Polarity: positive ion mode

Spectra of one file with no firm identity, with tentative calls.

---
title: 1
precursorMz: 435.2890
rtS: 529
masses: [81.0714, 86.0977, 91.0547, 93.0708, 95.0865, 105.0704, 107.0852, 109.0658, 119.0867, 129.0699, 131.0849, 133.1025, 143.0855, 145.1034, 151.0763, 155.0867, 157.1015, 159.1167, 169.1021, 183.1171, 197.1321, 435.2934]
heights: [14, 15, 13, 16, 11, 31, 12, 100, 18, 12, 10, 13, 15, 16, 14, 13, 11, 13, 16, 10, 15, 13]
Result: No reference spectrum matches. No formula scored well. Small ions: 169.1021 C13H13+, 157.1015 C12H13+, 155.0867 C12H11+, 133.1025 C10H13+, 119.0867 C9H11+, 105.0704 C8H9+, 95.0865 C7H11+, 93.0708 C7H9+, 91.0547 C7H7+, 86.0977 C5H12N+, 81.0714 C6H9+.

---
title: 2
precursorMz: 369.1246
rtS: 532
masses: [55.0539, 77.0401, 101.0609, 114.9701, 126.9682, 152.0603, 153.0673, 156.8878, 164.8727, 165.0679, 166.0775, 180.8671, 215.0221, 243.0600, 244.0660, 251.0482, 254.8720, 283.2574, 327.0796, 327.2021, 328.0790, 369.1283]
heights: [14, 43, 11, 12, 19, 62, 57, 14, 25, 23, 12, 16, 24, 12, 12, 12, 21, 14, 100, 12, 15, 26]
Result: Ion C21H22O4P+, likely [M+H]+ of C21H21O4P; structure open.
Assigned peaks: 369.1283 C21H22O4P+ (precursor); 327.0796 C18H16O4P+; 251.0482 C12H12O4P+; 165.0679 C6H14O3P+; 153.0673 C5H14O3P+; 77.0401 C6H5+; 55.0539 C4H7+
Structure candidates for C21H21O4P [M+H]+, most likely first: diphenyl (4-propan-2-ylphenyl) phosphate, CC(C)c1ccc(OP(=O)(Oc2ccccc2)Oc2ccccc2)cc1 (15%); 2-Isopropylphenyl diphenyl phosphate, CC(C)c1ccccc1OP(=O)(Oc1ccccc1)Oc1ccccc1 (7%); diphenyl (3-propan-2-ylphenyl) phosphate, CC(C)c1cccc(OP(=O)(Oc2ccccc2)Oc2ccccc2)c1 (5%); diphenyl (4-propylphenyl) phosphate, CCCc1ccc(OP(=O)(Oc2ccccc2)Oc2ccccc2)cc1 (4%); diphenyl (2-propylphenyl) phosphate, CCCc1ccccc1OP(=O)(Oc1ccccc1)Oc1ccccc1 (3%); other (66%)

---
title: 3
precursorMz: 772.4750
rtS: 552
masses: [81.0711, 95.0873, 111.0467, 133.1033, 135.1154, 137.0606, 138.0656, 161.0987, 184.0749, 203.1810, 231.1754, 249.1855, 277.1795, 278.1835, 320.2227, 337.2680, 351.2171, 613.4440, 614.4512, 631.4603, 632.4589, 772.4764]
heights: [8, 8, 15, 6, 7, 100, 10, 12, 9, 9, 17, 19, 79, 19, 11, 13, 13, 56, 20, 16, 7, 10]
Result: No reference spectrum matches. No formula scored well. Neutral losses: C2H8NO4P to 631.4603. Small ions: 81.0711 C6H9+.
